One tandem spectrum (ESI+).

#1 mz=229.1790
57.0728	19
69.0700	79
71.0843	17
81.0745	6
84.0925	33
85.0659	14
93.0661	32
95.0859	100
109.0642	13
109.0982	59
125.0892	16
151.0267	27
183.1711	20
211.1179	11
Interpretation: Best ion formula, uncertain: C13H25O3+. Confidence 0.69. It comes off at 25.8 min.
Possible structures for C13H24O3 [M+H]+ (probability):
2-oxo-tridecanoic acid, CCCCCCCCCCCC(=O)C(=O)O (0.17)
not listed (0.83)
Annotated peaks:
69.0700 = C5H9+ (C8H16O3 lost)
71.0843 = C5H11+ (C8H14O3 lost)
85.0659 = C5H9O+ (C8H16O2 lost)
95.0859 = C7H11+ (C6H14O3 lost)
109.0642 = C7H9O+ (C6H16O2 lost)

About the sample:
Organism: Streptomyces sp.
Mass spectrometer: 6530A Q-TOF LC/MS
Study design: Extracts of environmental Streptomyces and Nocardia actinobacterial isolates from Mexico were profiled by LC-MS/MS for natural products discovery. The design is a survey of isolates without treatment groups.
Latitude and longitude as deposited: 26.59 N, 102.03 W
Study: Mexican Actinobacterial Isolates
MassIVE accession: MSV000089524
